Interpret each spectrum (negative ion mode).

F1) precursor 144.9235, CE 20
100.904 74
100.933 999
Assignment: Likely inorganic or metal-containing ion. (p = 0.80). Retention 13.9 min.

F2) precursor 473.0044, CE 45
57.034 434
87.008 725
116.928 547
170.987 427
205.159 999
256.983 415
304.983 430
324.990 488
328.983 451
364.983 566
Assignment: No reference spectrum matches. Formula: undetermined. The spectrum may be mixed. Retention 14.0 min.

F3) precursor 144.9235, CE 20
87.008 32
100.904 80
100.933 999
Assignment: Likely inorganic or metal-containing ion. (p = 0.80). Retention 13.8 min.

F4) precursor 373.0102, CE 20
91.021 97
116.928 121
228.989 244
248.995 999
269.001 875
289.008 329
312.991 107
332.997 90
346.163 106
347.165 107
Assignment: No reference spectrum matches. Formula: undetermined. Retention 14.1 min.

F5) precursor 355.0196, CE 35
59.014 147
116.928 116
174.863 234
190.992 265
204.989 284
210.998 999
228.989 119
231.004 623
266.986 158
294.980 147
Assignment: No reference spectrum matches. Formula: undetermined. The spectrum may be mixed. Retention 13.9 min.

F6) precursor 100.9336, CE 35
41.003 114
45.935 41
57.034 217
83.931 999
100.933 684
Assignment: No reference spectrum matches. Formula: undetermined. Retention 14.0 min.

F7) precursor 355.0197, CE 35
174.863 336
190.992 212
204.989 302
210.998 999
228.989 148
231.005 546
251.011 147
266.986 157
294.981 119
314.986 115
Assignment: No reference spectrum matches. Formula: undetermined. The spectrum may be mixed. Retention 14.0 min.

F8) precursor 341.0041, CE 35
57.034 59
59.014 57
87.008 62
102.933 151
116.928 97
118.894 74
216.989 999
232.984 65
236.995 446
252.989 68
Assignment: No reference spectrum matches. Formula: undetermined. Retention 14.0 min.

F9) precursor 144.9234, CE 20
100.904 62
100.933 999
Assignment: Likely inorganic or metal-containing ion. (p = 0.80). Retention 14.0 min.

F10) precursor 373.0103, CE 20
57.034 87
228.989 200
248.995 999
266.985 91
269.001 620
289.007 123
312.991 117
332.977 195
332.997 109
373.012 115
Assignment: Likely metal adduct ion. (p = 0.55). Retention 13.8 min.

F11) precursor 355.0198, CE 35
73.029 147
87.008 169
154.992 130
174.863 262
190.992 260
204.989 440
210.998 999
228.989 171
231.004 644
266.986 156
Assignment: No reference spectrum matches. Formula: undetermined. The spectrum may be mixed. Retention 14.2 min.

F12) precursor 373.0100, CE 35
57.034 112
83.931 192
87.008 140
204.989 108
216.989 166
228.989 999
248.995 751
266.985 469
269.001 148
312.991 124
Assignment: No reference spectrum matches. Formula: undetermined. Retention 13.7 min.

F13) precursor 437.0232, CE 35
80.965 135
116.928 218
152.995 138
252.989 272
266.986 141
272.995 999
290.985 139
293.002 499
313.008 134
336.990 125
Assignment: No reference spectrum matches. Formula: undetermined. The spectrum may be mixed. Retention 14.1 min.

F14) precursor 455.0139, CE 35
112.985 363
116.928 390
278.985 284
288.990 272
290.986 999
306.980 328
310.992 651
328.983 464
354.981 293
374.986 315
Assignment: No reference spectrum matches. Formula: undetermined. Retention 13.8 min.

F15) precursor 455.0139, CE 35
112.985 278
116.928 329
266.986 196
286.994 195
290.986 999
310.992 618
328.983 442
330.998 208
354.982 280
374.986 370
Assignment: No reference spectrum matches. Formula: undetermined. The spectrum may be mixed. Retention 13.9 min.

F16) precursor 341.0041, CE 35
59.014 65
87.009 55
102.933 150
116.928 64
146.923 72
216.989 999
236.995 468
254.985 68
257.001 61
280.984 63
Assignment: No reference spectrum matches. Formula: undetermined. Retention 14.2 min.

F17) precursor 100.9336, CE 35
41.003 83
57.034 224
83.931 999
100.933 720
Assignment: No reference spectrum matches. Formula: undetermined. Retention 14.1 min.

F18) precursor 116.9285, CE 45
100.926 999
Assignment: Likely inorganic or metal-containing ion. (p = 0.80). Retention 14.0 min.

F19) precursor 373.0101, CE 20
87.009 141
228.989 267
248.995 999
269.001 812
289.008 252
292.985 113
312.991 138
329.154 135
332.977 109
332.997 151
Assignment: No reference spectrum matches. Formula: undetermined. Retention 14.0 min.

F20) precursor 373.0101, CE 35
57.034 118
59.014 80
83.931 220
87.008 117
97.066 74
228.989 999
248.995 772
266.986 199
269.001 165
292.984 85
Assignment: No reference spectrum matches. Formula: undetermined. Retention 13.9 min.

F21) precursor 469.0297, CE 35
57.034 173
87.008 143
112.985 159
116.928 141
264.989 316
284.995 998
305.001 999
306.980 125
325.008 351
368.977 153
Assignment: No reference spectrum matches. Formula: undetermined. The spectrum may be mixed. Retention 14.2 min.

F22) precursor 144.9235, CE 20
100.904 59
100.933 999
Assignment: Likely inorganic or metal-containing ion. (p = 0.80). Retention 14.0 min.

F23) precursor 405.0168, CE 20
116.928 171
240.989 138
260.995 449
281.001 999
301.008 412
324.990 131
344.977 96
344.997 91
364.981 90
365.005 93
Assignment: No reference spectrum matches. Formula: undetermined. Retention 14.0 min.

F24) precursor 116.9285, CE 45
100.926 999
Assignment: Likely inorganic or metal-containing ion. (p = 0.80). Retention 13.9 min.

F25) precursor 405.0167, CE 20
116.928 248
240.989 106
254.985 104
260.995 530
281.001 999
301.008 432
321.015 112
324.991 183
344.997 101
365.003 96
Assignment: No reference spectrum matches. Formula: undetermined. Retention 14.1 min.

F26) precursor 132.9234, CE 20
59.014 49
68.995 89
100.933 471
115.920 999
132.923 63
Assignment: Likely inorganic or metal-containing ion. (p = 0.80). Retention 14.2 min.

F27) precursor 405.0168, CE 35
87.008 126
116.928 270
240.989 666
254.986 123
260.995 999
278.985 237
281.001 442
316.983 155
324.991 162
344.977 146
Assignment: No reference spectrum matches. Formula: undetermined. Retention 13.9 min.

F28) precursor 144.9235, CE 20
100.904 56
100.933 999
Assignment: Likely inorganic or metal-containing ion. (p = 0.80). Retention 14.1 min.

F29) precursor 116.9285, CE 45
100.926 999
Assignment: Likely inorganic or metal-containing ion. (p = 0.80). Retention 13.8 min.

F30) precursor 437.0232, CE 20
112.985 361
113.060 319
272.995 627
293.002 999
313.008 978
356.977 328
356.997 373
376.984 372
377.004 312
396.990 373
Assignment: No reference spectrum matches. Formula: undetermined. The spectrum may be mixed. Retention 13.8 min.

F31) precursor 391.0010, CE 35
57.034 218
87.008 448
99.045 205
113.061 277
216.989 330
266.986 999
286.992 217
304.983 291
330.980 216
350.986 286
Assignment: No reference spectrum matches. Formula: undetermined. Retention 13.8 min.

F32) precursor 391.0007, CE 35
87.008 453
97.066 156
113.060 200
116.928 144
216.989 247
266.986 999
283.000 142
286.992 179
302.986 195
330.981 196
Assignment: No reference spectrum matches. Formula: undetermined. Retention 13.8 min.

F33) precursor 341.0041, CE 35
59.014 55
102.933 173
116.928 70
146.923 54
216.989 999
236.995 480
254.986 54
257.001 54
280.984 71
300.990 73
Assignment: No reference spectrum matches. Formula: undetermined. Retention 14.1 min.

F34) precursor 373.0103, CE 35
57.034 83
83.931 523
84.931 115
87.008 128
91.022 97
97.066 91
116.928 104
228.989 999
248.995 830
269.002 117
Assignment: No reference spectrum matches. Formula: undetermined. Retention 14.1 min.

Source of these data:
Sample origin: Homo sapiens
Instrument: Thermo Orbitrap Fusion Lumos Tribrid
Preparation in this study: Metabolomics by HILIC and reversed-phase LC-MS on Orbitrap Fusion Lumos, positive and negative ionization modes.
Treatment: untreated control
Method: reversed-phase negative mode
Material: CAR-T cells
Health: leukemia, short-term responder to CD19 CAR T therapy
Run details: outcome: Short term responders
Title: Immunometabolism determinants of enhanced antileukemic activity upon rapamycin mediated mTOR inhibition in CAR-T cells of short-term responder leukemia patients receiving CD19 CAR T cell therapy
